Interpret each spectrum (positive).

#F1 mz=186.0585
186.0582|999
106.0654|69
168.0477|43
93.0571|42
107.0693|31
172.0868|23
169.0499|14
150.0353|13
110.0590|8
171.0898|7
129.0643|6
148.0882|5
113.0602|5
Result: Likely formula C8H11NO2S ([M+H]+, ion C8H12NO2S+). Class: Pyridines and derivatives. This scan alone may not settle the call. It comes off at 4.7 min.
Annotated peaks: 186.0582: precursor; 168.0477: C8H10NOS+ loss of H2O; 113.0602: C6H9O2+ loss of C2H3NS; 110.0590: C6H8NO+ loss of C2H4OS; 106.0654: C7H8N+ loss of CH4O2S; 93.0571: C6H7N+•

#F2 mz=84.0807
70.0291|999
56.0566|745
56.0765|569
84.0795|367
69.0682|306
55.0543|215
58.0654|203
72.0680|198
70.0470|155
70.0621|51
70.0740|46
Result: Composition C5H10N+; not identified further. This scan alone may not settle the call. Some main peaks are unassigned, so the spectrum may be mixed. It comes off at 4.0 min.

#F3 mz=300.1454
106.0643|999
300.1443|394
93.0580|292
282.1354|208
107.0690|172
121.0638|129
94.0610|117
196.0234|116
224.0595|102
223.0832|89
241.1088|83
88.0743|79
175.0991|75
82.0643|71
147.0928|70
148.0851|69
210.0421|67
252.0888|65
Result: Unknown. It comes off at 3.9 min.

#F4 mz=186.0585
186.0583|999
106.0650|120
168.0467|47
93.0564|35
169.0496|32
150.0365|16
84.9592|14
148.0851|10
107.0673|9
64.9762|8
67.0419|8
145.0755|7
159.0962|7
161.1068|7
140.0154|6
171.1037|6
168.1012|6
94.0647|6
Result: Likely formula C8H11NO2S ([M+H]+, ion C8H12NO2S+). Class: Pyridines and derivatives. This scan alone may not settle the call. It comes off at 4.1 min.
Annotated peaks: 186.0583: precursor; 168.0467: C8H10NOS+ loss of H2O; 150.0365: C8H8NS+ loss of 2 H2O; 140.0154: C6H6NOS+ loss of C2H6O; 106.0650: C7H8N+ loss of CH4O2S; 94.0647: C6H8N+ loss of C2H4O2S; 93.0564: C6H7N+•

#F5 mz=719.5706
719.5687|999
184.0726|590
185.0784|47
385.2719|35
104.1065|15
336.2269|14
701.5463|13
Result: Likely formula C39H79N2O7P ([M+H]+, ion C39H80N2O7P+). It comes off at 4.6 min.
Annotated peaks: 719.5687: precursor; 184.0726: C5H15NO4P+

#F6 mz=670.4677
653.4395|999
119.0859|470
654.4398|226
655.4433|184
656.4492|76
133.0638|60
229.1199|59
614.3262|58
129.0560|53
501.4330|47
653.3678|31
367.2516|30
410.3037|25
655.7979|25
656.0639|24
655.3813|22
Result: Precursor loses NH3 to 653.4395. Fragments with one fitting formula: 119.0859 C9H11+. It comes off at 4.2 min.

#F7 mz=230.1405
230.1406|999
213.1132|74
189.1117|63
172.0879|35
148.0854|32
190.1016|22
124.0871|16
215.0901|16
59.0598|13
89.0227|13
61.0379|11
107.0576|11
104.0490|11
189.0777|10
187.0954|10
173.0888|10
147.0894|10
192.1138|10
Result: Composition C12H16N5+; not identified further. This scan alone may not settle the call. It comes off at 4.1 min.

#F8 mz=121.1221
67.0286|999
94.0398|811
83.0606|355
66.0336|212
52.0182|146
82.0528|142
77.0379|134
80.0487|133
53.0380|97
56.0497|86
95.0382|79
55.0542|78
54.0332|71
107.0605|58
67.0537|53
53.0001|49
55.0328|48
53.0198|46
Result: No confident match or formula. It comes off at 4.0 min.

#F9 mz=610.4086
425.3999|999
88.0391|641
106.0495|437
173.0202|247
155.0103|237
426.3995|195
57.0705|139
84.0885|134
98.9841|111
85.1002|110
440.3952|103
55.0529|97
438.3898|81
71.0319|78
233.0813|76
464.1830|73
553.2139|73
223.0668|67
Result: Tentatively the lipid LPS 24:0 (C30H60NO9P, [M+H]+). It comes off at 3.9 min.
Annotated peaks: 425.3999: C27H53O3+; 233.0813: C13H13O4+; 173.0202: C3H10O6P+; 155.0103: C3H8O5P+; 106.0495: C3H8NO3+; 98.9841: H4O4P+; 88.0391: C3H6NO2+; 85.1002: C6H13+; 57.0705: C4H9+

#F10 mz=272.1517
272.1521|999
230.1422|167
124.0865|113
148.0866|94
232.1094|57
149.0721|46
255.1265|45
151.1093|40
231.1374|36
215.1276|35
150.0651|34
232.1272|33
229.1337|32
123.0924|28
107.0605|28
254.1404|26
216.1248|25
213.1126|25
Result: Precursor loses H2O to 254.1404. Fragments with one fitting formula: 148.0866 C8H10N3+, 124.0865 C6H10N3+, 107.0605 C6H7N2+. It comes off at 4.0 min.

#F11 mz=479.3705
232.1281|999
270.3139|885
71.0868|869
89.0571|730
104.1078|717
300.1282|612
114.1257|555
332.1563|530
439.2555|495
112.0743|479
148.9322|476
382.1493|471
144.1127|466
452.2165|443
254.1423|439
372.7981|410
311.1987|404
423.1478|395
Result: Fragments with one fitting formula: 144.1127 C6H14N3O+. It comes off at 4.3 min.

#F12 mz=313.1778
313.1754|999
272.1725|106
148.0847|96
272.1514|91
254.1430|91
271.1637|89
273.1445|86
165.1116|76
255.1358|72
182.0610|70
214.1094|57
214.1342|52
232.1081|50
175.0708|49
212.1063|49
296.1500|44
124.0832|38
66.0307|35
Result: Precursor loses NH3 to 296.1500. It comes off at 4.2 min.

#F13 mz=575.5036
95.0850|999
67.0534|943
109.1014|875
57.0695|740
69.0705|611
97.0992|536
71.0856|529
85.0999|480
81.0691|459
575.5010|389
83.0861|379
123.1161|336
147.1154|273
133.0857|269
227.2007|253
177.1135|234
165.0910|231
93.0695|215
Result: Likely formula C37H68O5 ([M+H-H2O]+, ion C37H67O4+). Class: Glycerolipids. It comes off at 4.4 min.
Annotated peaks: 575.5010: precursor; 227.2007: C14H27O2+; 165.0910: C10H13O2+; 123.1161: C9H15+; 109.1014: C8H13+; 95.0850: C7H11+; 93.0695: C7H9+; 83.0861: C6H11+; 81.0691: C6H9+; 71.0856: C5H11+; 69.0705: C5H9+; 67.0534: C5H7+; 57.0695: C4H9+

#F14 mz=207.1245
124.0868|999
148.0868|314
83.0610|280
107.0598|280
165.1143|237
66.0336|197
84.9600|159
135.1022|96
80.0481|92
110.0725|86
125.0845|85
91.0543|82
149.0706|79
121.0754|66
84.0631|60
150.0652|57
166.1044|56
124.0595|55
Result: Tentative composition C10H15N4O+. It comes off at 4.5 min.
Annotated peaks: 150.0652: C7H8N3O+ loss of C3H7N; 149.0706: C8H9N2O+ loss of C2H6N2; 148.0868: C8H10N3+ loss of C2H5NO; 124.0868: C6H10N3+ loss of C4H5NO; 121.0754: C7H9N2+ loss of C3H6N2O; 107.0598: C6H7N2+; 91.0543: C7H7+; 83.0610: C4H7N2+; 66.0336: C4H4N+

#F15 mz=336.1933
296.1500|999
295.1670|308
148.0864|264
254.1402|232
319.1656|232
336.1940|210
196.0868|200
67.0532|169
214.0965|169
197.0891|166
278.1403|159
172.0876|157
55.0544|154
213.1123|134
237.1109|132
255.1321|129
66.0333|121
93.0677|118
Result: Precursor loses NH3 to 319.1656. Fragments with one fitting formula: 148.0864 C8H10N3+, 66.0333 C4H4N+, 55.0544 C4H7+. It comes off at 4.1 min.

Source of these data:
Source: Mus musculus
Method: lipidomics CSH positive MS/MS
Material: gastric antrum isolated glands
Data set: Metabolomics Workbench ST000354 - GNPS - Metabolite comparison of mouse gastric tissue and glands
Keywords: Metabolomics Workbench, ST000354
MassIVE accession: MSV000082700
